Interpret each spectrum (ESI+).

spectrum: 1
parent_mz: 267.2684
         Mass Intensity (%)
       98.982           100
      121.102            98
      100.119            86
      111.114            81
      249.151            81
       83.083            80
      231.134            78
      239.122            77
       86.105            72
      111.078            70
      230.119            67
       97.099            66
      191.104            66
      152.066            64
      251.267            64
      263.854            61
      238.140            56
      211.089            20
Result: Composition C18H35O+; not identified further. A better scan would help confirm this. Much of the strong signal is not assigned to this ion. RT = 8.3 min

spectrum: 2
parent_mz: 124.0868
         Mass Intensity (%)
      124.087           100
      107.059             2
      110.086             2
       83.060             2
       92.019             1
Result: Composition C6H10N3+; not identified further. A better scan would help confirm this. RT = 9.0 min

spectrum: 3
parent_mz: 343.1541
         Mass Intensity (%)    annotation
      163.075           100 C10H11O2+ loss of C10H12O3
      105.032            41
      164.077            20
      325.157            14
      327.220            14
      105.049            11
      241.020            10
      174.940             9
      325.197             9
      106.038             8
      167.108             8
      301.071             8
      309.196             8
      232.147             8
      238.017             8
      292.160             8
      327.199             8
      341.263             7
      341.157             7
      173.131             7
      341.197             7
      158.962             7
      183.105             6
      229.101             6 C18H13+ loss of C2H10O5
      325.329             6
      309.280             6
       77.913             5
       80.948             5
      133.081             5
      123.085             5
      107.968             5
      173.100             4
      263.232             4
      221.189             4
      159.024             2
      329.213             2
Result: [M+H]+ of C20H22O5; probably Di(propylene glycol) dibenzoate, CC(COCC(C)OC(=O)c1ccccc1)OC(=O)c1ccccc1 or a near isomer. Likely class: Benzene and substituted derivatives. RT = 9.4 min.
Ranked candidates for C20H22O5 [M+H]+: Di(propylene glycol) dibenzoate, CC(COCC(C)OC(=O)c1ccccc1)OC(=O)c1ccccc1 0.43 | 2-(2-benzoyloxypropoxy)propyl benzoate, CC(COC(=O)c1ccccc1)OCC(C)OC(=O)c1ccccc1 0.08 | 3-(3-benzoyloxypropoxy)propyl benzoate, O=C(OCCCOCCCOC(=O)c1ccccc1)c1ccccc1 0.07 | not listed 0.42

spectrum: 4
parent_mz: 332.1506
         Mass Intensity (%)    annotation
      149.060           100 C9H9O2+ loss of C9H13NO3
      150.062            13
      105.033            12      C7H5O+
      150.080             2
Result: Tentative composition C18H22NO5+. Another ion of the same compound would help confirm this. RT = 9.2 min

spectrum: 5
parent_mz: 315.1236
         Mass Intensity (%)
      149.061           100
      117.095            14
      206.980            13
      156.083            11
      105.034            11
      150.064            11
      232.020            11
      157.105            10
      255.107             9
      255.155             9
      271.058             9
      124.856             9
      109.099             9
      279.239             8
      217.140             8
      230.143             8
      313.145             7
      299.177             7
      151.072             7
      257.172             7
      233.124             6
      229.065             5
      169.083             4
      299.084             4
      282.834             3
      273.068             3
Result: Tentative composition C18H19O5+. RT = 9.2 min

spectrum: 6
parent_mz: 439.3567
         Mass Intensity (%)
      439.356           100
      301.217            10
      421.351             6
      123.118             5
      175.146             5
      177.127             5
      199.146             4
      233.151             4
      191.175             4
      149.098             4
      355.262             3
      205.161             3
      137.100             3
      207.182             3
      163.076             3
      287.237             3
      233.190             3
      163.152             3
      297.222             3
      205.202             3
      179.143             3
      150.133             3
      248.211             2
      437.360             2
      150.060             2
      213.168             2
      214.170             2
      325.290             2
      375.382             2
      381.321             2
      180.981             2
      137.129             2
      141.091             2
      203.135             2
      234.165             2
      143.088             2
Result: Tentative composition C30H47O2+. RT = 8.3 min

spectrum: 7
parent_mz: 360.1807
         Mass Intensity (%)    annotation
      163.076           100 C10H11O2+ loss of C10H15NO3
      105.034            29      C7H5O+
      164.079            11
      343.153             5 C20H23O5+ loss of NH3
      151.074             5    C9H11O2+
      106.034             5
       92.971             4
      341.215             4
      106.954             3
      164.105             3
      324.258             3
      107.053             3
      324.383             3
      325.283             3
      133.986             3
      327.297             3
      326.208             3
      149.058             3
      319.231             3
      325.193             3
      143.841             3
      165.087             3
      333.091             2
      134.970             2
Result: Tentatively Di(propylene glycol) dibenzoate, CC(COCC(C)OC(=O)c1ccccc1)OC(=O)c1ccccc1 (C20H22O5, [M+NH4]+). Likely class: Benzene and substituted derivatives. A better scan would help confirm this. RT = 8.3 min.
Ranked candidates for C20H22O5 [M+NH4]+: Di(propylene glycol) dibenzoate, CC(COCC(C)OC(=O)c1ccccc1)OC(=O)c1ccccc1 0.56 | 2-(2-benzoyloxypropoxy)propyl benzoate, CC(COC(=O)c1ccccc1)OCC(C)OC(=O)c1ccccc1 0.10 | 2-(1-benzoyloxypropan-2-yloxy)propyl benzoate, CC(COC(=O)c1ccccc1)OC(C)COC(=O)c1ccccc1 0.05 | 3-(3-benzoyloxypropoxy)propyl benzoate, O=C(OCCCOCCCOC(=O)c1ccccc1)c1ccccc1 0.04 | not listed 0.25

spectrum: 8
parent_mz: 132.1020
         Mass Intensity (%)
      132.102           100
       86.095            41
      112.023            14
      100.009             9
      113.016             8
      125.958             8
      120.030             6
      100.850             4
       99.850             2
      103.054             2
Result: Composition C6H14NO2+; not identified further. RT = 8.6 min

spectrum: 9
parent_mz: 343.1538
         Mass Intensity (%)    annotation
      163.075           100 C10H11O2+ loss of C10H12O3
      164.081            19
      105.034            14      C7H5O+
      341.266            14
      205.125            11
      175.148             9 C13H19+ loss of C7H4O5
       99.046             8
      162.082             8
      309.185             8
      104.905             7
      309.217             7
      169.121             6 C10H17O2+ loss of C10H6O3
      341.153             6
      280.236             6
      279.235             6
      305.033             5
      211.086             5
      341.201             4
      290.193             4
      106.848             3
      249.851             2
Result: Tentatively Di(propylene glycol) dibenzoate, CC(COCC(C)OC(=O)c1ccccc1)OC(=O)c1ccccc1 (C20H22O5, [M+H]+). RT = 8.2 min.
Ranked candidates for C20H22O5 [M+H]+: Di(propylene glycol) dibenzoate, CC(COCC(C)OC(=O)c1ccccc1)OC(=O)c1ccccc1 0.70 | 2-(2-benzoyloxypropoxy)propyl benzoate, CC(COC(=O)c1ccccc1)OCC(C)OC(=O)c1ccccc1 0.06 | not listed 0.24

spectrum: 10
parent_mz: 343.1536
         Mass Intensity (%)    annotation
      163.076           100 C10H11O2+ loss of C10H12O3
      105.032            32
      164.079            16
      341.367            14
      174.021            10
      276.131            10
      185.120            10
      341.239             8
       99.044             8     C5H7O2+
      265.244             8
      135.118             8
      169.929             8
      327.207             8
      341.264             8
      341.395             8
       86.061             8
      255.167             8
      327.175             8
      306.214             7
      105.055             7     C4H9O3+
      162.959             6
      191.148             6
      341.201             6
      163.012             6
      285.172             6
      291.267             6
      341.259             6
      229.200             5
      244.215             5
      309.203             5
      215.129             4
      169.090             4
      295.168             4
      327.236             4
Result: Tentatively Di(propylene glycol) dibenzoate, CC(COCC(C)OC(=O)c1ccccc1)OC(=O)c1ccccc1 (C20H22O5, [M+H]+). Likely class: Benzene and substituted derivatives. RT = 8.8 min.
Ranked candidates for C20H22O5 [M+H]+: Di(propylene glycol) dibenzoate, CC(COCC(C)OC(=O)c1ccccc1)OC(=O)c1ccccc1 0.54 | 2-(2-benzoyloxypropoxy)propyl benzoate, CC(COC(=O)c1ccccc1)OCC(C)OC(=O)c1ccccc1 0.06 | 3-(3-benzoyloxypropoxy)propyl benzoate, O=C(OCCCOCCCOC(=O)c1ccccc1)c1ccccc1 0.06 | not listed 0.34

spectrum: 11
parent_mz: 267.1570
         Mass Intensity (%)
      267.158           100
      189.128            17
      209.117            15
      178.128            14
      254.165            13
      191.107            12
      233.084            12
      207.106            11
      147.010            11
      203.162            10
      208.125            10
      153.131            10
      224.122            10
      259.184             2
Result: Tentative composition C13H24NaO4+. A better scan would help confirm this. RT = 9.1 min

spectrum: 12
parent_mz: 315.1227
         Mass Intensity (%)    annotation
      149.059           100 C9H9O2+ loss of C9H10O3
      105.035            18
      149.084            17
      313.172            16
      204.991            11
      313.238            10
      150.068            10   C9H10O2+•
      177.092             9
      159.119             9
      300.192             9
      159.986             9
      139.098             8
      247.128             8
      175.111             8 C12H15O+ loss of C6H4O4
      114.088             8
      291.973             8
      151.062             7
      243.730             7
      244.115             7
      127.071             7
      313.095             7
      295.226             6
      151.145             6
      127.149             5
      105.074             5
       76.052             4
      133.028             4
      251.229             2
      272.090             2
Result: Tentatively Diethylene glycol dibenzoate, O=C(OCCOCCOC(=O)c1ccccc1)c1ccccc1 (C18H18O5, [M+H]+). RT = 8.7 min.
Ranked candidates for C18H18O5 [M+H]+: Diethylene glycol dibenzoate, O=C(OCCOCCOC(=O)c1ccccc1)c1ccccc1 0.54 | not listed 0.46

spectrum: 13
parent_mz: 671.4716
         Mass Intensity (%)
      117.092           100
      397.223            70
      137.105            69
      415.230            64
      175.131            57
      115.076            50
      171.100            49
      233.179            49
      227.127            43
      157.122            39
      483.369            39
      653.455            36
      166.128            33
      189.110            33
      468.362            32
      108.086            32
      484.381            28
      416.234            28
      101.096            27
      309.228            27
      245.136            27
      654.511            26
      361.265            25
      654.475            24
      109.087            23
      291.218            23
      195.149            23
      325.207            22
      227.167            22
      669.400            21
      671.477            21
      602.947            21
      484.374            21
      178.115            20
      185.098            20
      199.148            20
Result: By mass alone: 117.092 C6H13O2+, 115.076 C6H11O2+. RT = 8.3 min

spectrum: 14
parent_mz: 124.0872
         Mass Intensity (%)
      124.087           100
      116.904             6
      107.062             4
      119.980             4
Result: Composition C6H10N3+; not identified further. A better scan would help confirm this. RT = 8.5 min

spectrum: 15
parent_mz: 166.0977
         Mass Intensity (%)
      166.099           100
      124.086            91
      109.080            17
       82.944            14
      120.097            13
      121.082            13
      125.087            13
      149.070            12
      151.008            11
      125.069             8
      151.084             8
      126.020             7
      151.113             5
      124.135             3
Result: Formula candidates: C8H12N3O+ (27% of fragment height). Neutral losses: NH3 to 149.070, C2H2O to 124.086. By mass alone: 124.086 C6H10N3+. RT = 8.8 min

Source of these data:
Species: Homo sapiens
MS platform: maXis
Preparation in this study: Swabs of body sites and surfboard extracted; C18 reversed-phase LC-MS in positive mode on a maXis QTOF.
Material: surfboard surface swab
Method: C18 reversed phase, positive mode, maXis
Project: Surferbiome Ireland
